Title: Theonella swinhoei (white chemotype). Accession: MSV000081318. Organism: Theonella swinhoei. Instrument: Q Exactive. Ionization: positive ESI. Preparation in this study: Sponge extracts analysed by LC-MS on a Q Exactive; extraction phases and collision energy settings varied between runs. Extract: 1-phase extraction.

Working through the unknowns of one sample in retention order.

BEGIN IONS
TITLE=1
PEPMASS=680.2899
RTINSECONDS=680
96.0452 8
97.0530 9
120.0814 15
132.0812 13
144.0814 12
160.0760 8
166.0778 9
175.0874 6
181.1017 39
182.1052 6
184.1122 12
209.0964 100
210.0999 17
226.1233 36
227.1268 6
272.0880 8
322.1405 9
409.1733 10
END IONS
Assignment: Low-mass fragments fit 144.0814 C10H10N+, 132.0812 C9H10N+, 120.0814 C8H10N+, 96.0452 C5H6NO+.

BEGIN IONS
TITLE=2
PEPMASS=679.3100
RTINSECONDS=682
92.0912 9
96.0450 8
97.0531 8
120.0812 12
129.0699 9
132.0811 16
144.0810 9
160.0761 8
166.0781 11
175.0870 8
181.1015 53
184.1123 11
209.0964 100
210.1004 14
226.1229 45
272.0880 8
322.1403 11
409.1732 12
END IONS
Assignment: Low-mass fragments fit 144.0810 C10H10N+, 132.0811 C9H10N+, 129.0699 C10H9+, 120.0812 C8H10N+, 96.0450 C5H6NO+.

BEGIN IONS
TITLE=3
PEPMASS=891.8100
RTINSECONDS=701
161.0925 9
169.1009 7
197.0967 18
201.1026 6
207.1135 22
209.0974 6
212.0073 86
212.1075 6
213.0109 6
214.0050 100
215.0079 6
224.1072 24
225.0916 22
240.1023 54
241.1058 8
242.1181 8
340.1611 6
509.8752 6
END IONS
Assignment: Low-mass fragments fit 161.0925 C6H13N2O3+.

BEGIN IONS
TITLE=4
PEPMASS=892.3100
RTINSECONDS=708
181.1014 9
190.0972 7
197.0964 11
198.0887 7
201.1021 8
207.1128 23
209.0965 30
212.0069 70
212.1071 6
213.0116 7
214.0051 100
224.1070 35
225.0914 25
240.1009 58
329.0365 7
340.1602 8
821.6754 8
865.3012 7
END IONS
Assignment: Not annotated.

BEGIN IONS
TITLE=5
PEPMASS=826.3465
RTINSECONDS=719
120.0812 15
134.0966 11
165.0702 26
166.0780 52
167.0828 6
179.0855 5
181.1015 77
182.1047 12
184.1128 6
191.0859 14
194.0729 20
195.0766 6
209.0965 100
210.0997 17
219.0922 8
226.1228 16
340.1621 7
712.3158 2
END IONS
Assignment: Low-mass fragments fit 134.0966 C9H12N+, 120.0812 C8H10N+.

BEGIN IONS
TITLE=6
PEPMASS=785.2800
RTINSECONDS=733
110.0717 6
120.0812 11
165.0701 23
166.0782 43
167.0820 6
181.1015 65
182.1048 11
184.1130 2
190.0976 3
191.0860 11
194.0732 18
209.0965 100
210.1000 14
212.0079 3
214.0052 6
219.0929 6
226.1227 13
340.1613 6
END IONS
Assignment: Low-mass fragments fit 120.0812 C8H10N+, 110.0717 C5H8N3+.

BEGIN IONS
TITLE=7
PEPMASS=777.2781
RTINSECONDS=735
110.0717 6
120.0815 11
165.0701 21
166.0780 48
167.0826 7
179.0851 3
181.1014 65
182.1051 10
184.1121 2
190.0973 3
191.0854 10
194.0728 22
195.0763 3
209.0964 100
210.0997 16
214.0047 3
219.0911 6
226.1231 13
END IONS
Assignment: Low-mass fragments fit 120.0815 C8H10N+, 110.0717 C5H8N3+.

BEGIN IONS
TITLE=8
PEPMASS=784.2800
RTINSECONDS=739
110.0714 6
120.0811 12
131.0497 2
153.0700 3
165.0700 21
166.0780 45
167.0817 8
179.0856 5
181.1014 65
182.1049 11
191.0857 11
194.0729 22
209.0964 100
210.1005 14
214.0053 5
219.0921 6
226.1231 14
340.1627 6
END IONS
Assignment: Low-mass fragments fit 120.0811 C8H10N+, 110.0714 C5H8N3+.

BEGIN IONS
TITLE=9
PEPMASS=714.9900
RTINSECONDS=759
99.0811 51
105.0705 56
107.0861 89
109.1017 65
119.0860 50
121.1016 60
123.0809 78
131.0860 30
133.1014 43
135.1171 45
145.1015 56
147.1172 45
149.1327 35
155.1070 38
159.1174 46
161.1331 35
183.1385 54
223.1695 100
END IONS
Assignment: Low-mass fragments fit 161.1331 C12H17+, 159.1174 C12H15+, 149.1327 C11H17+, 147.1172 C11H15+, 145.1015 C11H13+, 133.1014 C10H13+, 131.0860 C10H11+, 123.0809 C8H11O+, 119.0860 C9H11+, 109.1017 C8H13+, 107.0861 C8H11+, 105.0705 C8H9+, 99.0811 C6H11O+.

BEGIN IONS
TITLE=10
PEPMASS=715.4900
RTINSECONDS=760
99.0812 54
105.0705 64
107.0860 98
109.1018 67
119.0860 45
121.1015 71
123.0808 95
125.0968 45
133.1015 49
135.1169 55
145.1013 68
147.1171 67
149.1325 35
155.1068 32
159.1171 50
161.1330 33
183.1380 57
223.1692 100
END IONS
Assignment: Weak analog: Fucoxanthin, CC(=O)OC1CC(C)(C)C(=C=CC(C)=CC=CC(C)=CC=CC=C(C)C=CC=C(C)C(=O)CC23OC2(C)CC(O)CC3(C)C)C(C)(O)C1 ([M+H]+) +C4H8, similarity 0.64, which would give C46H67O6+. Candidate ion formulas, none certain: C39H72O9P+ (100% of fragment height); C41H67N2O8+ (100% of fragment height). The first would be C39H71O9P as [M+H]+. Under C39H72O9P+: peaks explained: 223.1692 C14H23O2+, 183.1380 C11H19O2+, 161.1330 C12H17+, 159.1171 C12H15+, 155.1068 C9H15O2+, 149.1325 C11H17+, 147.1171 C11H15+, 145.1013 C11H13+, 133.1015 C10H13+, 125.0968 C8H13O+, 123.0808 C8H11O+, 119.0860 C9H11+, 109.1018 C8H13+, 107.0860 C8H11+, 105.0705 C8H9+, 99.0812 C6H11O+.

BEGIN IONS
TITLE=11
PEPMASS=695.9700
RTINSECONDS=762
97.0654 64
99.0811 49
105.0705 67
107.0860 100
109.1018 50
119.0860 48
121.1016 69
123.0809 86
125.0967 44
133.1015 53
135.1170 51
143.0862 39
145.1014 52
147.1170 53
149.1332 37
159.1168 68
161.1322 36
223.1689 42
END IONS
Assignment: Low-mass fragments fit 159.1168 C12H15+, 149.1332 C11H17+, 147.1170 C11H15+, 145.1014 C11H13+, 143.0862 C11H11+, 133.1015 C10H13+, 125.0967 C8H13O+, 123.0809 C8H11O+, 119.0860 C9H11+, 109.1018 C8H13+, 107.0860 C8H11+, 105.0705 C8H9+, 99.0811 C6H11O+, 97.0654 C6H9O+.

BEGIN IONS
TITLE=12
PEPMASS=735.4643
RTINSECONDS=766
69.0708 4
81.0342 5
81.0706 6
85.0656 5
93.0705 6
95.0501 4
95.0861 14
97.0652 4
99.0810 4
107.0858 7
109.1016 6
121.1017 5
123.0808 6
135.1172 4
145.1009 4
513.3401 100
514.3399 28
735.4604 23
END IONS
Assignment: Candidate ion formulas, none certain: C36H67N2O13+ (93% of fragment height). Low-mass fragments fit 123.0808 C8H11O+, 109.1016 C8H13+, 107.0858 C8H11+, 95.0861 C7H11+, 93.0705 C7H9+, 81.0706 C6H9+, 81.0342 C5H5O+.

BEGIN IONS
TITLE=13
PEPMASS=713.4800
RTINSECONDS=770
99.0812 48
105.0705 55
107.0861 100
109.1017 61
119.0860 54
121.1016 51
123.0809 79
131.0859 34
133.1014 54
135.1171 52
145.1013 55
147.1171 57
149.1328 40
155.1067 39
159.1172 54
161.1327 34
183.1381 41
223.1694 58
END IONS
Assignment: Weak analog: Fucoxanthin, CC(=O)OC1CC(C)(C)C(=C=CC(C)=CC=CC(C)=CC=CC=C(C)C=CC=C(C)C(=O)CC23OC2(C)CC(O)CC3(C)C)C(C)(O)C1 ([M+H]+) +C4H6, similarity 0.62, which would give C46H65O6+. Candidate ion formulas, none certain: C34H69N2O13+ (100% of fragment height); C39H69O11+ (100% of fragment height). Low-mass fragments fit 161.1327 C12H17+, 159.1172 C12H15+, 149.1328 C11H17+, 147.1171 C11H15+, 145.1013 C11H13+, 133.1014 C10H13+, 131.0859 C10H11+, 123.0809 C8H11O+, 119.0860 C9H11+, 109.1017 C8H13+, 107.0861 C8H11+, 105.0705 C8H9+, 99.0812 C6H11O+.

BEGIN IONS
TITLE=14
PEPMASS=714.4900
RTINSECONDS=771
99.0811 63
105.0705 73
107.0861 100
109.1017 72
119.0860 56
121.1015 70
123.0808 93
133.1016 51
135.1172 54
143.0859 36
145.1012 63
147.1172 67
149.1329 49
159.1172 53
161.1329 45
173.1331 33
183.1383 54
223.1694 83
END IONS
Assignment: Candidate ion formulas, none certain: C37H68N3O10+ (100% of fragment height). Low-mass fragments fit 173.1331 C13H17+, 161.1329 C12H17+, 159.1172 C12H15+, 149.1329 C11H17+, 147.1172 C11H15+, 145.1012 C11H13+, 143.0859 C11H11+, 133.1016 C10H13+, 123.0808 C8H11O+, 119.0860 C9H11+, 109.1017 C8H13+, 107.0861 C8H11+, 105.0705 C8H9+, 99.0811 C6H11O+.

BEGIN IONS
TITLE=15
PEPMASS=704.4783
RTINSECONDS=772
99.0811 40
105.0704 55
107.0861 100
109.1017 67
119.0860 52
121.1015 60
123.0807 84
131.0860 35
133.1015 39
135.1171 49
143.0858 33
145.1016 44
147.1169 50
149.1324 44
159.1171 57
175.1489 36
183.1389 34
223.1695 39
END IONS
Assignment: Candidate ion formulas, none certain: C33H70NO14+ (100% of fragment height). Low-mass fragments fit 159.1171 C12H15+, 149.1324 C11H17+, 147.1169 C11H15+, 145.1016 C11H13+, 143.0858 C11H11+, 133.1015 C10H13+, 131.0860 C10H11+, 123.0807 C8H11O+, 119.0860 C9H11+, 109.1017 C8H13+, 107.0861 C8H11+, 105.0704 C8H9+, 99.0811 C6H11O+.

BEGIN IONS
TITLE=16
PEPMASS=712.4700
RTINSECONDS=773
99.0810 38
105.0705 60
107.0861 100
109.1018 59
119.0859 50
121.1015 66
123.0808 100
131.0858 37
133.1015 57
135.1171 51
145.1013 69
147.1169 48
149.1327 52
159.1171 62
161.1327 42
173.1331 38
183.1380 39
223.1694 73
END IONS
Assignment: Candidate ion formulas, none certain: C42H67NO6P+ (100% of fragment height). Low-mass fragments fit 173.1331 C13H17+, 161.1327 C12H17+, 159.1171 C12H15+, 149.1327 C11H17+, 147.1169 C11H15+, 145.1013 C11H13+, 133.1015 C10H13+, 131.0858 C10H11+, 123.0808 C8H11O+, 119.0859 C9H11+, 109.1018 C8H13+, 107.0861 C8H11+, 105.0705 C8H9+, 99.0810 C6H11O+.

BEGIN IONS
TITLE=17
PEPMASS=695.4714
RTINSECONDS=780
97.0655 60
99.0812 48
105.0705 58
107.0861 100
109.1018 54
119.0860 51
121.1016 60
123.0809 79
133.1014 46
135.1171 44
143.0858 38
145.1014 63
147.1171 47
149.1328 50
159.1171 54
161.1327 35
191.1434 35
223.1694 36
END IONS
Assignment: Candidate ion formulas, none certain: C39H67O10+ (100% of fragment height). The first would be C39H66O10 as [M+H]+. Under C39H67O10+: assigned ions: 223.1694 C14H23O2+, 191.1434 C13H19O+, 161.1327 C12H17+, 159.1171 C12H15+, 149.1328 C11H17+, 147.1171 C11H15+, 145.1014 C11H13+, 143.0858 C11H11+, 133.1014 C10H13+, 123.0809 C8H11O+, 119.0860 C9H11+, 109.1018 C8H13+, 107.0861 C8H11+, 105.0705 C8H9+, 99.0812 C6H11O+, 97.0655 C6H9O+.

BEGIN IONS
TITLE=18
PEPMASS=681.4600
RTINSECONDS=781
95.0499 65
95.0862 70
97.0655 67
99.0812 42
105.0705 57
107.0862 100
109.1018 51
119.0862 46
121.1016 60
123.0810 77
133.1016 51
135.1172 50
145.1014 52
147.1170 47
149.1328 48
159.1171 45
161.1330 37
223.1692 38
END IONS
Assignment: Candidate ion formulas, none certain: C37H66N2O7P+ (100% of fragment height). Low-mass fragments fit 161.1330 C12H17+, 159.1171 C12H15+, 149.1328 C11H17+, 147.1170 C11H15+, 145.1014 C11H13+, 133.1016 C10H13+, 123.0810 C8H11O+, 119.0862 C9H11+, 109.1018 C8H13+, 107.0862 C8H11+, 105.0705 C8H9+, 99.0812 C6H11O+, 97.0655 C6H9O+, 95.0862 C7H11+, 95.0499 C6H7O+.

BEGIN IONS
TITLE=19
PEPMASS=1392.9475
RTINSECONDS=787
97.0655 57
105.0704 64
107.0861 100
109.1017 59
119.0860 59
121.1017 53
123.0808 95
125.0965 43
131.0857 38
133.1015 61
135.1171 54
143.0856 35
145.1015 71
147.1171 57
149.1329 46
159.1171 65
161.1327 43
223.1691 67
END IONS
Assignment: C77H134NO20+; most likely C77H130O20 as [M+NH4]+. No structure assigned. Confidence 0.75.
Annotated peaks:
- m/z 97.0655 C6H9O+
- m/z 105.0704 C8H9+
- m/z 107.0861 C8H11+
- m/z 109.1017 C8H13+
- m/z 119.0860 C9H11+
- m/z 123.0808 C8H11O+
- m/z 125.0965 C8H13O+
- m/z 131.0857 C10H11+
- m/z 133.1015 C10H13+
- m/z 143.0856 C11H11+
- m/z 145.1015 C11H13+
- m/z 147.1171 C11H15+
- m/z 149.1329 C11H17+
- m/z 159.1171 C12H15+
- m/z 161.1327 C12H17+

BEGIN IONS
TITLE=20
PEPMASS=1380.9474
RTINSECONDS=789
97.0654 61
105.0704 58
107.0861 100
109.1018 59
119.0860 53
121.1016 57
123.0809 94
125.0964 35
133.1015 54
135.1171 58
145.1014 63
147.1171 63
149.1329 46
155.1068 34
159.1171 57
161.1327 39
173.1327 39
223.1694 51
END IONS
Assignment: C76H134NO20+; most likely C76H130O20 as [M+NH4]+. No structure assigned. Confidence 0.75.
Annotated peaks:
- m/z 97.0654 C6H9O+
- m/z 105.0704 C8H9+
- m/z 107.0861 C8H11+
- m/z 109.1018 C8H13+
- m/z 119.0860 C9H11+
- m/z 123.0809 C8H11O+
- m/z 125.0964 C8H13O+
- m/z 133.1015 C10H13+
- m/z 145.1014 C11H13+
- m/z 147.1171 C11H15+
- m/z 149.1329 C11H17+
- m/z 155.1068 C9H15O2+
- m/z 159.1171 C12H15+
- m/z 161.1327 C12H17+
- m/z 173.1327 C13H17+
- m/z 223.1694 C14H23O2+

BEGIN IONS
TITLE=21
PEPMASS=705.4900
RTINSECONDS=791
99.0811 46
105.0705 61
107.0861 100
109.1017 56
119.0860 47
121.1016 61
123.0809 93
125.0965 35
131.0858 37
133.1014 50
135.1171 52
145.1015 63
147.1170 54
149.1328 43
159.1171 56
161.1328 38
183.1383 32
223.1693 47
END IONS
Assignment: Candidate ion formulas, none certain: C36H69N2O11+ (100% of fragment height). Low-mass fragments fit 161.1328 C12H17+, 159.1171 C12H15+, 149.1328 C11H17+, 147.1170 C11H15+, 145.1015 C11H13+, 133.1014 C10H13+, 131.0858 C10H11+, 125.0965 C8H13O+, 123.0809 C8H11O+, 119.0860 C9H11+, 109.1017 C8H13+, 107.0861 C8H11+, 105.0705 C8H9+, 99.0811 C6H11O+.

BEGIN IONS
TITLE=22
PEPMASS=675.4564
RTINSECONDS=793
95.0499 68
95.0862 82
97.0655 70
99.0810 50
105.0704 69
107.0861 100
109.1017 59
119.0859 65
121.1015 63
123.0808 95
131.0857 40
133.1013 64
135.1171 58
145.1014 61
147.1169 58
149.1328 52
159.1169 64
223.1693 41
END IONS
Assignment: Candidate ion formulas, none certain: C50H59O+ (96% of fragment height); C38H63N2O8+ (100% of fragment height). Low-mass fragments fit 159.1169 C12H15+, 149.1328 C11H17+, 147.1169 C11H15+, 145.1014 C11H13+, 133.1013 C10H13+, 131.0857 C10H11+, 123.0808 C8H11O+, 119.0859 C9H11+, 109.1017 C8H13+, 107.0861 C8H11+, 105.0704 C8H9+, 99.0810 C6H11O+, 97.0655 C6H9O+, 95.0862 C7H11+, 95.0499 C6H7O+.

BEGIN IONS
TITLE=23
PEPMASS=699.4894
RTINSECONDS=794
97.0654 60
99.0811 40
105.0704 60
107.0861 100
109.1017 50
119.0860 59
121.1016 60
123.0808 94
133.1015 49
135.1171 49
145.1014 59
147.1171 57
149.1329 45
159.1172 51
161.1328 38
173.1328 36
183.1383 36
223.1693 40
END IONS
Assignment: Candidate ion formulas, none certain: C35H71O13+ (100% of fragment height). The first would be C35H70O13 as [M+H]+. Under C35H71O13+: main product ions: 223.1693 C14H23O2+, 183.1383 C11H19O2+, 173.1328 C13H17+, 161.1328 C12H17+, 159.1172 C12H15+, 149.1329 C11H17+, 147.1171 C11H15+, 145.1014 C11H13+, 133.1015 C10H13+, 123.0808 C8H11O+, 119.0860 C9H11+, 109.1017 C8H13+, 107.0861 C8H11+, 105.0704 C8H9+, 99.0811 C6H11O+, 97.0654 C6H9O+.

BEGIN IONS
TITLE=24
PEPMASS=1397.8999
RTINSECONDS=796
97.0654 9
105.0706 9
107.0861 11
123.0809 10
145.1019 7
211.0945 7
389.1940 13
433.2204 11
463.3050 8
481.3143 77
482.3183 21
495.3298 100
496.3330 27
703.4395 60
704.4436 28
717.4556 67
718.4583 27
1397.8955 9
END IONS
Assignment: Tentatively swinholide B, COC1CC(C)OC(CCC(C)C(O)C(C)C2OC(=O)C=CC(C)=CCC(O)CC3C=CCC(CC(OC)C(C)C(O)CC(O)C(C)C(C(C)C(O)C(C)CCC4CC(OC)CC(C)O4)OC(=O)C=CC(C)=CCC(O)CC4C=CCC(CC(OC)CC(O)CC(O)C2C)O4)O3)C1 or a related isomer (C77H130O20, [M+Na]+).

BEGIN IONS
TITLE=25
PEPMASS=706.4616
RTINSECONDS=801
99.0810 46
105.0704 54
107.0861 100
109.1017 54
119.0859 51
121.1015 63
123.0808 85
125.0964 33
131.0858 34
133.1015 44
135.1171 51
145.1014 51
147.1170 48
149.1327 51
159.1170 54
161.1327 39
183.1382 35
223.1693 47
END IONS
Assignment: Candidate ion formulas, none certain: C50H60NO2+ (100% of fragment height). Low-mass fragments fit 161.1327 C12H17+, 159.1170 C12H15+, 149.1327 C11H17+, 147.1170 C11H15+, 145.1014 C11H13+, 133.1015 C10H13+, 131.0858 C10H11+, 125.0964 C8H13O+, 123.0808 C8H11O+, 119.0859 C9H11+, 109.1017 C8H13+, 107.0861 C8H11+, 105.0704 C8H9+, 99.0810 C6H11O+.
